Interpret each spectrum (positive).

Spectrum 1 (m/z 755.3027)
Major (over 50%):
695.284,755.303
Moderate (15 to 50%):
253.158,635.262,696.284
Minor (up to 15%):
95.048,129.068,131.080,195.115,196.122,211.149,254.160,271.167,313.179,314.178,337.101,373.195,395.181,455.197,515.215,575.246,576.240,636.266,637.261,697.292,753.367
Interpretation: Neutral losses: C2H4O2 to 695.284. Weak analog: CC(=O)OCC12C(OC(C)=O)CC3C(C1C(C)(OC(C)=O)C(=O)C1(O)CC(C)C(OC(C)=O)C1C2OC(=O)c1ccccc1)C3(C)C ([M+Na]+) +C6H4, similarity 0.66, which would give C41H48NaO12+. Eluted at 5.5 min.

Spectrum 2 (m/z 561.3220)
Major (over 50%):
125.095 [C8H13O+],189.111 [C9H17O4+],227.126 [C12H19O4+],355.209 [C19H31O6+],373.217 [C19H33O7+]
Moderate (15 to 50%):
97.101 [C7H13+],111.078,157.085 [C8H13O3+],171.100 [C9H15O3+],175.093,213.109,231.118 [C18H15+],245.135 [C19H17+],369.225 [C20H33O6+],383.201,387.234 [C20H35O7+],401.214 [C20H33O8+],415.226,525.301 [C28H45O9+],543.310 [C28H47O10+]
Minor (up to 15%):
83.085 [C6H11+],129.090 [C7H13O2+],139.074 [C8H11O2+],143.105 [C8H15O2+],153.088,172.104,214.110,228.131,356.211,370.227,371.205 [C19H31O7+],374.222,388.233,526.305,544.313,559.315
Interpretation: Best ion formula, uncertain: C28H49O11+. Eluted at 5.5 min.

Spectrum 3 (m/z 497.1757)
Major (over 50%):
497.173 [precursor]
Moderate (15 to 50%):
261.108 [C13H18NaO4+]
Minor (up to 15%):
97.104,105.032,111.118 [C8H15+],129.051 [C4H10NaO3+],133.082,163.076 [C10H11O2+],215.018,227.129 [C12H19O4+],233.075,262.114,267.052 [C12H11O7+],277.063,278.067,283.170,285.063 [C12H13O8+],495.203,495.295
Interpretation: Likely formula C25H30O9 ([M+Na]+, ion C25H30NaO9+). A better scan would help confirm this. (p = 0.85). Eluted at 5.6 min.

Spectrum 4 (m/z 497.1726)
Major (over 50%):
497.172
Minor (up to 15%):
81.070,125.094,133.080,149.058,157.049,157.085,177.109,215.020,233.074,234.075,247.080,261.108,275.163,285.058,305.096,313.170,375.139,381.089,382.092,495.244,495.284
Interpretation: Likely formula C25H30O9 ([M+Na]+, ion C25H30NaO9+). Eluted at 5.6 min.

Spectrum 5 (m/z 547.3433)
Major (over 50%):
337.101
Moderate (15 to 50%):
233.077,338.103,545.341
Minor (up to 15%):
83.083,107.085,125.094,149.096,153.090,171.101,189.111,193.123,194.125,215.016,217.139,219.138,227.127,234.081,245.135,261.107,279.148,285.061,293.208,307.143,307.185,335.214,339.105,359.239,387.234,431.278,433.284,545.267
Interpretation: Best ion formula, uncertain: C28H51O10+. A better scan would help confirm this. Some main peaks are unassigned, so the spectrum may be mixed. Eluted at 5.6 min.

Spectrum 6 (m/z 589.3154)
Major (over 50%):
189.110 [C9H17O4+],227.125 [C12H19O4+]
Moderate (15 to 50%):
97.101 [C7H13+],125.095 [C8H13O+],153.089,157.083,171.100 [C9H15O3+],175.095 [C8H15O4+],213.109,228.127,245.135 [C12H21O5+],379.110,383.202 [C20H31O7+],397.218 [C21H33O7+],401.213 [C20H33O8+],415.230 [C21H35O8+],571.304,575.275
Minor (up to 15%):
83.086 [C6H11+],107.085 [C8H11+],111.079 [C7H11O+],133.084 [C6H13O3+],139.073,143.105 [C8H15O2+],190.115,225.086,233.074,261.111 [C15H17O4+],365.192 [C20H29O6+],369.190 [C19H29O7+],381.123,398.188,402.214,535.282,553.289,572.309
Interpretation: Best ion formula, uncertain: C29H49O12+. This ion alone may not settle the call. (p = 0.75). Eluted at 5.6 min.

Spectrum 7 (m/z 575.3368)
Major (over 50%):
125.095 [C8H13O+],189.110 [C9H17O4+],227.125,369.224 [C20H33O6+],387.233 [C20H35O7+]
Moderate (15 to 50%):
97.100 [C7H13+],171.100 [C9H15O3+],245.136 [C12H21O5+],261.107,337.101,388.236,397.217 [C21H33O7+],415.228 [C21H35O8+],539.314,557.325 [C29H49O10+]
Minor (up to 15%):
83.086,107.084 [C8H11+],126.098,135.079 [C9H11O+],143.105 [C8H15O2+],153.090 [C9H13O2+],172.103,190.113,199.132,228.129,246.137,277.177 [C17H25O3+],295.187 [C17H27O4+],335.216,338.103,365.132,370.225,398.220,416.230,540.319,558.329
Interpretation: Best ion formula, uncertain: C29H51O11+. A better scan would help confirm this. (p = 0.63). Eluted at 5.7 min.

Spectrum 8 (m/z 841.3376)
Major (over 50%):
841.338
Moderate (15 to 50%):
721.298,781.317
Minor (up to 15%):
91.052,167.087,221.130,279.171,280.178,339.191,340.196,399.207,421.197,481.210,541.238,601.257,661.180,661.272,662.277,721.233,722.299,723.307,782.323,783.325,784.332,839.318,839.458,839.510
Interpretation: Neutral losses: C2H4O2 to 781.317, C6H12O6 to 661.272. Eluted at 5.7 min.

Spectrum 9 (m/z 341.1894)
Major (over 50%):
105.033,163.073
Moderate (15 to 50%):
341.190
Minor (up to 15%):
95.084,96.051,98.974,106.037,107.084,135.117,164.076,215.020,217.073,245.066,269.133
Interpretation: Ranked ion formulas (unconfirmed): C17H29N2O3S+ (score 0.29, explains 72%). Eluted at 5.8 min.

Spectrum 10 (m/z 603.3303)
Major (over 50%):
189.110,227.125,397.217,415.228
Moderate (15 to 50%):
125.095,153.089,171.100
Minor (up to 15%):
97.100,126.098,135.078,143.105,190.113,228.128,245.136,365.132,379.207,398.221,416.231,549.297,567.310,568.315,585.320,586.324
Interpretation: Best ion formula, uncertain: C30H49O12+. The selected precursor is its M+2 isotope peak. Eluted at 5.8 min.

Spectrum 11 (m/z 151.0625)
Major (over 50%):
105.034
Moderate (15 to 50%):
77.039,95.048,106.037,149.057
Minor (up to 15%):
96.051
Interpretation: Likely formula C6H6N4O ([M+H]+, ion C6H7N4O+). A better scan would help confirm this. (p = 0.83). Eluted at 6.0 min.

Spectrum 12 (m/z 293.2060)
Major (over 50%):
151.109 [C8H16NaO+],293.205
Moderate (15 to 50%):
95.049 [C6H7O+],178.995,197.010,215.018
Minor (up to 15%):
79.054,81.032,81.068,93.068,95.084,105.032,107.047,119.084,121.063 [C6H10NaO+],131.086 [C10H11+],135.078,149.058,152.111,163.111 [C9H16NaO+],165.124 [C9H18NaO+],179.143 [C12H19O+],233.065,247.080,249.059,285.063
Interpretation: Best ion formula, uncertain: C16H30NaO3+. A better scan would help confirm this. (p = 0.70). Eluted at 6.3 min.

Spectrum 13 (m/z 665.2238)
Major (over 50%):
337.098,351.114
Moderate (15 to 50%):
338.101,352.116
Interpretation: Ranked ion formulas (unconfirmed): C35H37O13+ (score 0.16, explains 100%); C28H41O18+ (score 0.10, explains 100%). Eluted at 6.4 min.

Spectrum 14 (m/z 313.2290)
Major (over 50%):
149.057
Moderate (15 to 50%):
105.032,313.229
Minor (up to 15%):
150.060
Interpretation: Best ion formula, uncertain: C18H31O4+. The selected precursor is its M+2 isotope peak. Eluted at 6.4 min.

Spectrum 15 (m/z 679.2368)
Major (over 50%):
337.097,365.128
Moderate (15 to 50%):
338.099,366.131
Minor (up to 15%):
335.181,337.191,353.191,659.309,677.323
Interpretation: Ranked ion formulas (unconfirmed): C34H40NaO13+ (score 0.11, explains 89%). Eluted at 6.6 min.

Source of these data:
Source: Homo sapiens
Acquired on: maXis
Preparation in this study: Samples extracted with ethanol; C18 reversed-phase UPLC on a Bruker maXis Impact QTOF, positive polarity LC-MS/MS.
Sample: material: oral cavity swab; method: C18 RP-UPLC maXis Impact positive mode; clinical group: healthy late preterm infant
